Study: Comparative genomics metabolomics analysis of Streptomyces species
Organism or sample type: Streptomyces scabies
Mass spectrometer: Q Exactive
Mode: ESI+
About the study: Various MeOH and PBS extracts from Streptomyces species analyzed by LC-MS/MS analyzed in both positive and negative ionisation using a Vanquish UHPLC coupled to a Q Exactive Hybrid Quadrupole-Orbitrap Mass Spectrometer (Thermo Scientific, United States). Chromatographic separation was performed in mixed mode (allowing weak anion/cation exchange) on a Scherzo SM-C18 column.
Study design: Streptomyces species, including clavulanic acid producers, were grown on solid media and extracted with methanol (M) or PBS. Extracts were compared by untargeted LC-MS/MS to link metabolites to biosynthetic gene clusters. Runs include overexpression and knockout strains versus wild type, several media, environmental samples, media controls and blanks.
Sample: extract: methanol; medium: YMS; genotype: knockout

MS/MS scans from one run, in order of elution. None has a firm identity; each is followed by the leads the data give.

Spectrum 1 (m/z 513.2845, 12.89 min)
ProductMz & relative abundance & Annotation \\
81.0704 & 15 & C6H9+ \\
83.0497 & 14 & C5H7O+ \\
93.0704 & 18 & C7H9+ \\
95.0496 & 63 & C6H7O+ \\
95.0859 & 22 & C7H11+ \\
105.0702 & 20 & C8H9+ \\
107.0859 & 32 & C8H11+ \\
109.0651 & 29 & C7H9O+ \\
109.1015 & 14 & C8H13+ \\
119.0857 & 28 & C9H11+ \\
121.1013 & 18 & C9H13+ \\
123.0806 & 14 & C8H11O+ \\
125.0599 & 39 & C7H9O2+ \\
131.0857 & 14 & C10H11+ \\
133.1014 & 18 & C10H13+ \\
135.0803 & 17 & C9H11O+ \\
145.1012 & 26 & C11H13+ \\
147.0805 & 15 & C10H11O+ \\
153.0546 & 100 & C8H9O3+ \\
157.1011 & 13 & C12H13+ \\
159.1167 & 15 & C12H15+ \\
161.0958 & 14 & C11H13O+ \\
163.1117 & 20 & C11H15O+ \\
171.0652 & 26 & C8H11O4+ \\
173.1327 & 19 & C13H17+ \\
187.1116 & 14 & C13H15O+ \\
193.0859 & 25 & C11H13O3+ \\
251.1275 & 41 & C14H19O4+ \\
Interpretation: Best ion formula, uncertain: C30H41O7+.

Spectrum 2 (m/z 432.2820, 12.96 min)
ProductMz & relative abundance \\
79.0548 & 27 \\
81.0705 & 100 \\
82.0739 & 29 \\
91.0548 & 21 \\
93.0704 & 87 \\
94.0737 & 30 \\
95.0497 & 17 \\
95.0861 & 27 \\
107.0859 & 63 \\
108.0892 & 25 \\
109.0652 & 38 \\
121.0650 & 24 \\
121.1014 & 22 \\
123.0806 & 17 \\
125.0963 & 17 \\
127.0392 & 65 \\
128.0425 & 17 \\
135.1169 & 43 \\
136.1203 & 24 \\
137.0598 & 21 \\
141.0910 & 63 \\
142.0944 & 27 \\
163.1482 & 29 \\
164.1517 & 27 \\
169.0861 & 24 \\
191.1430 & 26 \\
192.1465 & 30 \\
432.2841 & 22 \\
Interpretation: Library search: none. Formula: undetermined. Small ions: 163.1482 C12H19+, 141.0910 C8H13O2+, 135.1169 C10H15+, 127.0392 C6H7O3+, 125.0963 C8H13O+, 123.0806 C8H11O+, 121.1014 C9H13+, 121.0650 C8H9O+, 109.0652 C7H9O+, 107.0859 C8H11+, 95.0861 C7H11+, 95.0497 C6H7O+, 93.0704 C7H9+, 91.0548 C7H7+, 81.0705 C6H9+, 79.0548 C6H7+.

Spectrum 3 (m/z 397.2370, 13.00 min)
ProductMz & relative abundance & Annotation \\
81.0704 & 50 & C6H9+ \\
91.0547 & 41 & C7H7+ \\
93.0704 & 59 & C7H9+ \\
95.0496 & 32 & C6H7O+ \\
95.0860 & 37 & C7H11+ \\
105.0703 & 57 & C8H9+ \\
107.0859 & 53 & C8H11+ \\
109.0651 & 62 & C7H9O+ \\
119.0857 & 63 & C9H11+ \\
120.0891 & 38 &  \\
121.0650 & 40 & C8H9O+ \\
121.1014 & 39 & C9H13+ \\
123.0807 & 29 & C8H11O+ \\
131.0860 & 36 & C10H11+ \\
133.1012 & 52 & C10H13+ \\
134.1045 & 32 &  \\
143.0858 & 40 & C11H11+ \\
144.0887 & 29 &  \\
145.1012 & 100 & C11H13+ \\
146.1045 & 63 &  \\
147.0804 & 60 & C10H11O+ \\
148.0838 & 39 &  \\
149.0962 & 42 & C10H13O+ \\
161.0960 & 36 & C11H13O+ \\
171.1168 & 40 & C13H15+ \\
172.1201 & 40 &  \\
173.1325 & 43 & C13H17+ \\
174.1359 & 49 &  \\
Interpretation: Best ion formula, uncertain: C25H33O4+.
Possible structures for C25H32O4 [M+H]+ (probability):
- CC(C=CC=C(C)CCCc1ccoc1)=CCCC(C)C=C1OC(=O)C(C)=C1O (0.12)
- CC(=CC1C=C(C)C2CCC(C)C2C12OC(O)=C(C)C2=O)CCCc1ccoc1 (0.09)
- CC(=CC=CC1(C)CCCc2ccoc21)CCCC(C)C=C1OC(=O)C(C)=C1O (0.04)
- none of these (0.75)

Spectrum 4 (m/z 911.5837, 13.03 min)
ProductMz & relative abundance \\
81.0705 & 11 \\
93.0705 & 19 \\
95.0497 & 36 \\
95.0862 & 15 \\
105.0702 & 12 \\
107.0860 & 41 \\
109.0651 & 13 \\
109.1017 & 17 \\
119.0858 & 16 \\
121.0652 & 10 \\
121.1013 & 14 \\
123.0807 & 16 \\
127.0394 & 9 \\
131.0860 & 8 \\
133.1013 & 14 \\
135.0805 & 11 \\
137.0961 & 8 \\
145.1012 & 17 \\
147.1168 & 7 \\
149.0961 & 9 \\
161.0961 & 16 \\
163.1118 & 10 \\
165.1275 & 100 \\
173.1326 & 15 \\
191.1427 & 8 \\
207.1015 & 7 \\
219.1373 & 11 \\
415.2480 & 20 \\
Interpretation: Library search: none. Formula: undetermined. Small ions: 173.1326 C13H17+, 165.1275 C11H17O+, 163.1118 C11H15O+, 161.0961 C11H13O+, 149.0961 C10H13O+, 147.1168 C11H15+, 145.1012 C11H13+, 137.0961 C9H13O+, 135.0805 C9H11O+, 133.1013 C10H13+, 131.0860 C10H11+, 127.0394 C6H7O3+, 123.0807 C8H11O+, 121.1013 C9H13+, 121.0652 C8H9O+, 119.0858 C9H11+, 109.1017 C8H13+, 109.0651 C7H9O+, 107.0860 C8H11+, 105.0702 C8H9+, 95.0862 C7H11+, 95.0497 C6H7O+, 93.0705 C7H9+, 81.0705 C6H9+.

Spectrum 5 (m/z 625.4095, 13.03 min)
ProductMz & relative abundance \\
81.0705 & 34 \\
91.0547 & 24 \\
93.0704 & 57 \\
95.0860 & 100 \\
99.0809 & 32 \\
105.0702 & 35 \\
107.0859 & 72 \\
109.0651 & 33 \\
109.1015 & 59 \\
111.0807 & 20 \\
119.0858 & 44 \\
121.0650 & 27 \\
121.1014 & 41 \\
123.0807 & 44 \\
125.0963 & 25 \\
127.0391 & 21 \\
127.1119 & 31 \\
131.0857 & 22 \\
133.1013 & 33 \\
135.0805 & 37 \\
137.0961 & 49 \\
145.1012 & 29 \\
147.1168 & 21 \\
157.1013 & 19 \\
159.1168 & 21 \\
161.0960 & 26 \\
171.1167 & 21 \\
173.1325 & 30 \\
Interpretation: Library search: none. Candidate ion formulas, none certain: C38H57O7+, score 0.79. If right, neutral C38H56O7, [M+H]+. If C38H57O7+: assigned ions: 173.1325 C13H17+, 171.1167 C13H15+, 161.0960 C11H13O+, 159.1168 C12H15+, 157.1013 C12H13+, 147.1168 C11H15+, 145.1012 C11H13+, 137.0961 C9H13O+, 135.0805 C9H11O+, 133.1013 C10H13+, 131.0857 C10H11+, 127.1119 C8H15O+, 127.0391 C6H7O3+, 125.0963 C8H13O+, 123.0807 C8H11O+, 121.1014 C9H13+, 121.0650 C8H9O+, 119.0858 C9H11+, 111.0807 C7H11O+, 109.1015 C8H13+, 109.0651 C7H9O+, 107.0859 C8H11+, 105.0702 C8H9+, 99.0809 C6H11O+, 95.0860 C7H11+, 93.0704 C7H9+, 91.0547 C7H7+, 81.0705 C6H9+.

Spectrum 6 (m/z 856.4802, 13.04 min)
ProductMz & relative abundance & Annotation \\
81.0707 & 6 & C6H9+ \\
93.0706 & 5 & C7H9+ \\
95.0498 & 6 & C6H7O+ \\
95.0864 & 7 & C7H11+ \\
105.0706 & 6 & C8H9+ \\
107.0859 & 16 & C8H11+ \\
109.1018 & 5 & C8H13+ \\
119.0858 & 5 & C9H11+ \\
121.0655 & 6 & C8H9O+ \\
123.0810 & 5 & C8H11O+ \\
131.0860 & 6 & C10H11+ \\
135.0806 & 17 & C9H11O+ \\
161.0963 & 5 & C11H13O+ \\
196.0577 & 25 & C7H11NNaO4+ \\
205.1207 & 6 & C11H18NaO2+ \\
214.0692 & 11 & C7H13NNaO5+ \\
378.1888 & 75 & C18H29NNaO6+ \\
379.1929 & 12 &  \\
380.1949 & 6 &  \\
439.2415 & 7 &  \\
471.2721 & 84 & C26H40NaO6+ \\
485.2914 & 8 & C29H41O6+ \\
501.2825 & 60 & C27H42NaO7+ \\
502.2853 & 100 & C21H44NO12+ \\
503.2886 & 90 & C28H41NO7+• \\
666.4046 & 5 & C30H61NNaO13+ loss of C15H10 \\
667.4085 & 14 &  \\
676.4407 & 6 & C36H63NNaO9+ loss of C9H8O4 \\
Interpretation: Best ion formula, uncertain: C45H71NNaO13+.
Possible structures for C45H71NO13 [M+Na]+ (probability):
- CC=CC1OC(O)(C(C)C(O)C(C)C2OC(=O)C(OC)=CC(C)=CC(C)C(O)C(CC)C=C(C)CC(C)=CC=CC2O)CC(OC2CC(O)C(OC(N)=O)C(C)O2)C1C (in silico) (0.07)
- CC=CC1OC(O)(C(C)C(O)C(C)C2OC(=O)C(OC)=CC(C)=CC(C)C(O)C(C)C=C(C)CC(C)=CC=CC2OC)CC(OC2CC(O)C(OC(N)=O)C(C)O2)C1C (in silico) (0.05)
- none of these (0.88)

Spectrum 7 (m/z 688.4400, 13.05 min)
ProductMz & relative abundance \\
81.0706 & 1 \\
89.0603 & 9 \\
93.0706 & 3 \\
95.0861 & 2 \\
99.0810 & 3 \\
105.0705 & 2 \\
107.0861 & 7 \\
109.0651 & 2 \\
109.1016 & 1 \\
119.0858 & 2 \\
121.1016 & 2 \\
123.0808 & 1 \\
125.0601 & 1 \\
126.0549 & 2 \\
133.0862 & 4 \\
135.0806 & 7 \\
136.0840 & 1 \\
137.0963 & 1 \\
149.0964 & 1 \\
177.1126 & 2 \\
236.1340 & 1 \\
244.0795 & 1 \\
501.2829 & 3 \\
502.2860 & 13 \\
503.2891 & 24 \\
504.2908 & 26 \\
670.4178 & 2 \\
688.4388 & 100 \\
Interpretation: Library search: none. Formula: undetermined. Small ions: 135.0806 C9H11O+, 133.0862 C6H13O3+, 126.0549 C6H8NO2+, 125.0601 C7H9O2+, 121.1016 C9H13+, 119.0858 C9H11+, 109.1016 C8H13+, 109.0651 C7H9O+, 107.0861 C8H11+, 105.0705 C8H9+, 99.0810 C6H11O+, 95.0861 C7H11+, 89.0603 C4H9O2+.

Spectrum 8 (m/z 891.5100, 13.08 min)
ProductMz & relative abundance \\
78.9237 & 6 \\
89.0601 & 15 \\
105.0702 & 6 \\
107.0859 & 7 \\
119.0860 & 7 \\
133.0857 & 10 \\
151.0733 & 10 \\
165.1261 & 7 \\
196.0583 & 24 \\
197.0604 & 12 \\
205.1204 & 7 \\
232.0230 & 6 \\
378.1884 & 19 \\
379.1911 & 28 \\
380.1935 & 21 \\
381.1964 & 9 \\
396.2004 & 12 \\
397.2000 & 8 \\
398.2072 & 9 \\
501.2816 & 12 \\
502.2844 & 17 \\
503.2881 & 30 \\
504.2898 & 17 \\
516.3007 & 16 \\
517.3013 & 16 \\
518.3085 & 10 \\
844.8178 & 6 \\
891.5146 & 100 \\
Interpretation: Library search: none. Formula: undetermined. Small ions: 133.0857 C6H13O3+, 119.0860 C9H11+, 107.0859 C8H11+, 105.0702 C8H9+, 89.0601 C4H9O2+.

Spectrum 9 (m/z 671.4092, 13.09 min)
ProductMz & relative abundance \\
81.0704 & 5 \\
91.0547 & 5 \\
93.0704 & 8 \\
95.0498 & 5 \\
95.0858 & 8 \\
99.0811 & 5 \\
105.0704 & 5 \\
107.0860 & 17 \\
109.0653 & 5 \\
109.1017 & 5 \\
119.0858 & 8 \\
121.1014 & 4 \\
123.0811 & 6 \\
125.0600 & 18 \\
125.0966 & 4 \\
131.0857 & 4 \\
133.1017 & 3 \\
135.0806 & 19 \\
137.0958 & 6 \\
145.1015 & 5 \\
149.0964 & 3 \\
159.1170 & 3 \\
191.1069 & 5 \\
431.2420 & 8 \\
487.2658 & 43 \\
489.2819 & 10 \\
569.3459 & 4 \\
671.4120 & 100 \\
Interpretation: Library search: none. Formula: undetermined. Small ions: 159.1170 C12H15+, 149.0964 C10H13O+, 145.1015 C11H13+, 135.0806 C9H11O+, 133.1017 C10H13+, 131.0857 C10H11+, 125.0966 C8H13O+, 125.0600 C7H9O2+, 123.0811 C8H11O+, 121.1014 C9H13+, 119.0858 C9H11+, 109.1017 C8H13+, 109.0653 C7H9O+, 107.0860 C8H11+, 105.0704 C8H9+, 99.0811 C6H11O+, 95.0858 C7H11+, 95.0498 C6H7O+, 93.0704 C7H9+, 91.0547 C7H7+, 81.0704 C6H9+.

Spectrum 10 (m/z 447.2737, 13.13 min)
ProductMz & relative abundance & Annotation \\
81.0705 & 67 & C6H9+ \\
91.0547 & 39 & C7H7+ \\
93.0704 & 100 & C7H9+ \\
94.0737 & 37 &  \\
95.0496 & 94 & C6H7O+ \\
95.0860 & 62 & C7H11+ \\
99.0809 & 42 & C6H11O+ \\
105.0703 & 66 & C8H9+ \\
107.0859 & 86 & C8H11+ \\
109.0652 & 70 & C7H9O+ \\
109.1015 & 82 & C8H13+ \\
119.0858 & 68 & C9H11+ \\
120.0891 & 34 &  \\
121.0650 & 50 & C8H9O+ \\
121.1014 & 39 & C9H13+ \\
123.0806 & 63 & C8H11O+ \\
127.0391 & 67 & C6H7O3+ \\
131.0858 & 35 & C10H11+ \\
133.1012 & 56 & C10H13+ \\
134.1046 & 36 &  \\
137.0963 & 37 & C9H13O+ \\
145.1014 & 56 & C11H13+ \\
146.1046 & 33 &  \\
161.0963 & 60 & C11H13O+ \\
162.0996 & 38 &  \\
174.1359 & 33 &  \\
219.1379 & 34 & C14H19O2+ \\
220.1414 & 35 &  \\
Interpretation: Best ion formula, uncertain: C26H39O6+.

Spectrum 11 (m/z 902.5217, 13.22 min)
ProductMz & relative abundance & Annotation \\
196.0581 & 19 & C7H11NNaO4+ \\
205.1198 & 5 & C11H18NaO2+ \\
273.1459 & 4 &  \\
378.1887 & 70 & C18H29NNaO6+ \\
515.2981 & 100 & C28H44NaO7+ \\
902.5225 & 44 & precursor \\
Interpretation: C47H77NNaO14+; most likely C47H77NO14 as [M+Na]+. No structure assigned.

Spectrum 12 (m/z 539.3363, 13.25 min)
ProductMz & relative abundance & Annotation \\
79.0548 & 29 & C6H7+ \\
81.0705 & 36 & C6H9+ \\
83.0497 & 54 & C5H7O+ \\
91.0546 & 27 & C7H7+ \\
93.0704 & 58 & C7H9+ \\
95.0861 & 42 & C7H11+ \\
105.0702 & 38 & C8H9+ \\
107.0859 & 61 & C8H11+ \\
109.0651 & 38 & C7H9O+ \\
109.1015 & 24 & C8H13+ \\
119.0858 & 46 & C9H11+ \\
121.0651 & 36 & C8H9O+ \\
121.1014 & 35 & C9H13+ \\
123.0807 & 23 & C8H11O+ \\
131.0856 & 21 & C10H11+ \\
133.1012 & 39 & C10H13+ \\
135.0806 & 21 & C9H11O+ \\
145.1013 & 40 & C11H13+ \\
147.1171 & 23 & C11H15+ \\
153.0547 & 100 & C8H9O3+ \\
154.0581 & 52 &  \\
159.1174 & 20 & C12H15+ \\
161.0962 & 36 & C11H13O+ \\
162.0994 & 22 &  \\
163.1123 & 40 & C11H15O+ \\
164.1150 & 19 &  \\
173.1331 & 22 & C13H17+ \\
266.1472 & 20 &  \\
Interpretation: Best ion formula, uncertain: C33H47O6+.

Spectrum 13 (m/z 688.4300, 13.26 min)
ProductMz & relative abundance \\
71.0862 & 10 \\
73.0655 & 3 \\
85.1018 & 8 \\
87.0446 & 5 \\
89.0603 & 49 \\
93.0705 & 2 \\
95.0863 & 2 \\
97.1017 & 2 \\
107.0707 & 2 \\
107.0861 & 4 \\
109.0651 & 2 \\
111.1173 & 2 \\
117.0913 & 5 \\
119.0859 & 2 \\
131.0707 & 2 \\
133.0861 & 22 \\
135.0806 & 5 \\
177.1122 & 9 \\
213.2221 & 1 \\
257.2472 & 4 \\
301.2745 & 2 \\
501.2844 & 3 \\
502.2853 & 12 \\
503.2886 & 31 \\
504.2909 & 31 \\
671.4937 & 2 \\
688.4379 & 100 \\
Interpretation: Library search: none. Formula: undetermined. Small ions: 135.0806 C9H11O+, 133.0861 C6H13O3+, 117.0913 C6H13O2+, 107.0861 C8H11+, 89.0603 C4H9O2+, 87.0446 C4H7O2+, 85.1018 C6H13+.

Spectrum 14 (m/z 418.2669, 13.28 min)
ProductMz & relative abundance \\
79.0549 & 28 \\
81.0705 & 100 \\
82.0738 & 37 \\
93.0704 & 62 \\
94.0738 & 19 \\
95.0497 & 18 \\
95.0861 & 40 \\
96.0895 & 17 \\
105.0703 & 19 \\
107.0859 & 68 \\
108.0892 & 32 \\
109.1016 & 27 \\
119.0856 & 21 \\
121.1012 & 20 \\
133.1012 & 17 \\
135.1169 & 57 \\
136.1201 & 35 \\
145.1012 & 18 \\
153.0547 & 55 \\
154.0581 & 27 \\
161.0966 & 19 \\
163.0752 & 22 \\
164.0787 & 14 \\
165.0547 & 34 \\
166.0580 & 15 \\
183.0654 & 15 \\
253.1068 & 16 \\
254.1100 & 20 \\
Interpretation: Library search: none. Formula: undetermined. Small ions: 153.0547 C8H9O3+, 145.1012 C11H13+, 135.1169 C10H15+, 133.1012 C10H13+, 121.1012 C9H13+, 119.0856 C9H11+, 109.1016 C8H13+, 107.0859 C8H11+, 105.0703 C8H9+, 95.0861 C7H11+, 95.0497 C6H7O+, 93.0704 C7H9+, 81.0705 C6H9+.

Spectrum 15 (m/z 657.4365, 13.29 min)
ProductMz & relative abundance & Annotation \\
81.0705 & 17 & C6H9+ \\
93.0703 & 21 & C7H9+ \\
95.0860 & 26 & C7H11+ \\
99.0808 & 16 & C6H11O+ \\
105.0701 & 16 & C8H9+ \\
107.0859 & 64 & C8H11+ \\
108.0893 & 15 &  \\
109.0651 & 23 & C7H9O+ \\
109.1015 & 43 & C8H13+ \\
111.0808 & 12 & C7H11O+ \\
119.0857 & 17 & C9H11+ \\
121.1014 & 19 & C9H13+ \\
123.0807 & 45 & C8H11O+ \\
124.0840 & 10 &  \\
125.0962 & 54 & C8H13O+ \\
126.0997 & 15 &  \\
133.1012 & 20 & C10H13+ \\
135.0805 & 30 & C9H11O+ \\
135.1171 & 11 & C10H15+ \\
137.0960 & 14 & C9H13O+ \\
149.0962 & 100 & C10H13O+ \\
150.0997 & 29 &  \\
153.0910 & 33 & C9H13O2+ \\
154.0946 & 11 &  \\
159.1168 & 11 & C12H15+ \\
163.1115 & 12 & C11H15O+ \\
171.1016 & 14 & C9H15O3+ \\
640.4307 & 14 &  \\
Interpretation: Tentatively C=CC=CCCC1OC2CCC3(C)OC4C(O)CC5(C)OC(CCC=C(C)C(C)=CC=O)C(C)CC5OC4CC3OC2CCC1(C)O or a related isomer (C39H60O8, [M+H]+).
Possible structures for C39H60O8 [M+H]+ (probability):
- C=CC=CCCC1OC2CCC3(C)OC4C(O)CC5(C)OC(CCC=C(C)C(C)=CC=O)C(C)CC5OC4CC3OC2CCC1(C)O (0.17)
- C=CC=CCCC1CC(C)(O)CC2OC3CC4OC5CC(C)C(CCC=C(C)C(C)=CC=O)OC5(C)CC(O)C4OC3(C)CCC2O1 (0.10)
- none of these (0.73)

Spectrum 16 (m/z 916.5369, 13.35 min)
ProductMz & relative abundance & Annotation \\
196.0579 & 27 & C7H11NNaO4+ \\
205.1198 & 6 & C11H18NaO2+ \\
214.0698 & 3 &  \\
378.1886 & 70 & C18H29NNaO6+ \\
392.2043 & 17 & C19H31NNaO6+ \\
515.2985 & 24 & C28H44NaO7+ \\
529.3141 & 100 & C29H46NaO7+ \\
916.5391 & 50 & precursor \\
Interpretation: Best ion formula, uncertain: C48H79NNaO14+.

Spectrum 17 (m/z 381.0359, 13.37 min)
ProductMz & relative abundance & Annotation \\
70.9956 & 3 &  \\
114.9673 & 20 & C4H3S2+ \\
120.0446 & 4 &  \\
190.0320 & 5 & C10H8NOS+ loss of C9H5NO2S \\
234.0042 & 100 & C11H8NOS2+ loss of C8H5NO2 \\
261.9989 & 16 & C12H8NO2S2+ loss of C7H5NO \\
381.0360 & 66 & precursor \\
Interpretation: Best ion formula, uncertain: C19H13N2O3S2+.

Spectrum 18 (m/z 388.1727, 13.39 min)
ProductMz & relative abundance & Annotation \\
79.0549 & 3 & C6H7+ \\
81.0704 & 6 & C6H9+ \\
93.0704 & 6 & C7H9+ \\
94.0737 & 3 &  \\
95.0861 & 5 & C7H11+ \\
105.0703 & 3 & C8H9+ \\
107.0859 & 7 & C8H11+ \\
108.0892 & 3 &  \\
121.0651 & 2 &  \\
121.1012 & 3 &  \\
123.0807 & 3 & C8H11O+ \\
133.1012 & 2 &  \\
135.1171 & 3 & C10H15+ \\
136.1199 & 2 &  \\
138.0186 & 4 & C6H4NO3+ \\
205.0836 & 3 & C10H14NaO3+ loss of C9H13NO3 \\
215.0679 & 5 & C11H12NaO3+ loss of C8H15NO3 \\
224.0891 & 11 & C9H15NNaO4+ loss of C10H12O2 \\
248.0892 & 58 & C11H15NNaO4+ loss of C8H12O2 \\
256.0944 & 9 & C13H15NNaO3+ loss of C6H12O3 \\
264.0838 & 9 & C11H15NNaO5+ loss of C8H12O \\
292.0789 & 12 & C12H15NNaO6+ loss of C7H12 \\
310.0896 & 74 &  \\
326.1725 & 68 & C18H25NNaO3+ loss of CH2O3 \\
342.1670 & 9 &  \\
352.1518 & 6 &  \\
370.1624 & 15 & C19H25NNaO5+ loss of H2O \\
388.1729 & 100 & precursor \\
Interpretation: C19H27NNaO6+; most likely C19H27NO6 as [M+Na]+. No structure assigned.
Possible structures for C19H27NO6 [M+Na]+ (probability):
- Harzianic acid, CCCC=CC=CC(O)=C1C(=O)C(CC(O)(C(=O)O)C(C)C)N(C)C1=O (0.44)
- CCCC=CC=CC(O)=C1C(=O)NC(CC(O)(C(=O)O)C(C)CC)C1=O (in silico) (0.03)
- none of these (0.53)

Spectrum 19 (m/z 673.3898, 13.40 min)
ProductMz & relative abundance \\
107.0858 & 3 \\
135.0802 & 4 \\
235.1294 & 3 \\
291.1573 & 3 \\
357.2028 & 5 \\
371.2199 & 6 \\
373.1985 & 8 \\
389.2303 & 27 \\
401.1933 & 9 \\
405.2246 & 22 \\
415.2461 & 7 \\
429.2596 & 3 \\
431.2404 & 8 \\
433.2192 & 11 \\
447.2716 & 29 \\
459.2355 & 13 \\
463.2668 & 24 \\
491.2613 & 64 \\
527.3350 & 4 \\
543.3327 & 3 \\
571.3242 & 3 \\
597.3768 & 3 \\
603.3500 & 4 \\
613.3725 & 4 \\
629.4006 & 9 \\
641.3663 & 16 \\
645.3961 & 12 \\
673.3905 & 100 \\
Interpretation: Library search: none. Formula: undetermined. Losses from the precursor: CO to 645.3961, CO2 to 629.4006. Small ions: 107.0858 C8H11+.
